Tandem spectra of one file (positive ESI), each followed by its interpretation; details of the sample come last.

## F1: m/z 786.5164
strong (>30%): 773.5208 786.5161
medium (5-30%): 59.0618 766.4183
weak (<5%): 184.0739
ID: Best ion formula, uncertain: C46H68N5O6+. Another ion of the same compound would help confirm this. tR 4.3 min.

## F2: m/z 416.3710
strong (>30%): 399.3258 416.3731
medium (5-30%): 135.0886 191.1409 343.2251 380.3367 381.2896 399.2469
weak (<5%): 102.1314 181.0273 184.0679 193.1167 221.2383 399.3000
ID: Best ion formula, uncertain: C24H50NO4+. This scan alone may not settle the call. tR 4.3 min.

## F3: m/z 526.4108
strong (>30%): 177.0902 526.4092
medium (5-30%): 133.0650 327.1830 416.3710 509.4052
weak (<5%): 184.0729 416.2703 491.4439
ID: Ranked ion formulas (unconfirmed): C30H56NO6+ (score 0.79, explains 76%). If C30H56NO6+: main product ions: 416.3710 C24H50NO4+, 327.1830 C17H27O6+, 177.0902 C11H13O2+, 133.0650 C9H9O+. tR 4.3 min.

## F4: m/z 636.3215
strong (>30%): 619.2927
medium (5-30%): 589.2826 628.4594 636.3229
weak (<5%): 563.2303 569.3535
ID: Ranked ion formulas (unconfirmed): C29H50NO14+ (score 0.46, explains 66%). Neutral losses: NH3 to 619.2927. tR 4.4 min.

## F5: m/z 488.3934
strong (>30%): 271.1900 [C15H27O4+] 299.2206 [C17H31O4+] 327.2531 [C19H35O4+] 355.2835 [C21H39O4+] 460.3601 [C25H50NO6+] 488.3918 [precursor]
medium (5-30%): 312.3268 [C20H42NO+] 460.2484 460.2748 460.3284 471.3664 [C27H51O6+]
weak (<5%): 383.3097 446.3391 471.3174
ID: Best ion formula, uncertain: C27H54NO6+. Likely class: Glycerolipids. tR 4.5 min.

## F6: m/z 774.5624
strong (>30%): 184.0725 [C5H15NO4P+] 756.5532 [C42H79NO8P+] 774.5616 [precursor]
weak (<5%): 436.3405 [C26H46NO4+] 437.3394 488.3945 [C27H54NO6+]
ID: Probably PC 34:2;O, C42H80NO9P, as [M+H]+. tR 4.5 min.

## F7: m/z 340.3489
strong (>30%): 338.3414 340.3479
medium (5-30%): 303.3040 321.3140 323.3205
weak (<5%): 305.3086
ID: Best ion formula, uncertain: C22H44NO+. The selected precursor is its M+2 isotope peak. tR 4.5 min.

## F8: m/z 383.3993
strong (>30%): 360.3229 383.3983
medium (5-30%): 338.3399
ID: Best ion formula, uncertain: C24H51N2O+. This scan alone may not settle the call. tR 4.5 min.

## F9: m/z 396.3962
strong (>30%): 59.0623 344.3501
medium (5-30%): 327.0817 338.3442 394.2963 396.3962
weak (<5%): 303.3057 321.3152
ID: Best ion formula, uncertain: C24H50N3O+. Another ion of the same compound would help confirm this. Much of the strong signal is not assigned to this ion. tR 4.5 min.

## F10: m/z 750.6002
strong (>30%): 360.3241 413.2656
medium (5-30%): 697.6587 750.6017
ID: Ranked ion formulas (unconfirmed): C41H85NO8P+ (score 0.49, explains 90%); C48H80NO5+ (score 0.10, explains 90%). tR 4.6 min.

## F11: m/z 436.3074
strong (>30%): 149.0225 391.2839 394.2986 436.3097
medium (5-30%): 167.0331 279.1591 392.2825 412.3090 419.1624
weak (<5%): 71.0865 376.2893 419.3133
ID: Ranked ion formulas (unconfirmed): C25H42NO5+ (score 0.70, explains 74%). If C25H42NO5+: main product ions: 394.2986 C23H40NO4+, 392.2825 C23H38NO4+, 391.2839 C24H39O4+, 279.1591 C16H23O4+, 167.0331 C8H7O4+, 149.0225 C8H5O3+, 71.0865 C5H11+. Neutral losses: C2H2O to 394.2986, CH3NO to 391.2839. tR 4.6 min.

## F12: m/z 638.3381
strong (>30%): 509.1834 [C25H35O7P2+] 565.2457 [C29H43O7P2+] 621.3076 [C33H51O7P2+]
medium (5-30%): 223.0516 [C11H12O3P+] 271.2058 [C19H27O+] 279.1145 335.1769 453.1220 [C21H27O7P2+] 622.3616 622.9330 623.1284 623.3168 623.5234 638.3340 [precursor]
ID: Best ion formula, uncertain: C33H54NO7P2+. tR 4.7 min.
Candidates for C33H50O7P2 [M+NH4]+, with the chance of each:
  CC(C)(C)c1ccc(OP2OCC3(CO2)COP(=O)(Oc2ccc(C(C)(C)C)cc2C(C)(C)C)OC3)c(C(C)(C)C)c1, p=0.39
  other, p=0.61

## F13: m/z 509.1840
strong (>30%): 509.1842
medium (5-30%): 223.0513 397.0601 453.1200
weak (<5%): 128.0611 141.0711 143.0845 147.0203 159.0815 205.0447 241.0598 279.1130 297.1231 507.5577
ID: Reads as metal adduct ion. tR 4.7 min.

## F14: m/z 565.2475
strong (>30%): 509.1846 [C25H35O7P2+] 565.2468 [precursor]
medium (5-30%): 223.0509 279.1139 335.1759 397.0591 [C17H19O7P2+] 453.1209 [C21H27O7P2+]
weak (<5%): 215.1411 241.0612 [C11H14O4P+] 271.2032
ID: Best ion formula, uncertain: C29H43O7P2+. tR 4.7 min.

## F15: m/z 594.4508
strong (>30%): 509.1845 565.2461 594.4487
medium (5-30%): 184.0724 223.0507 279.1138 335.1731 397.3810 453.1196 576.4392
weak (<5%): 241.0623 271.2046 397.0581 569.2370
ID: Best ion formula, uncertain: C31H65NO7P+. Much of the strong signal is not assigned to this ion. tR 4.8 min.

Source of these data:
Sample origin: Mus musculus
Preparation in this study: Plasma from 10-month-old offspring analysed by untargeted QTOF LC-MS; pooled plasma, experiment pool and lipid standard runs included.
Time: 10 months
Treatment: maternal Western diet plus BPA
Material: plasma
Dataset: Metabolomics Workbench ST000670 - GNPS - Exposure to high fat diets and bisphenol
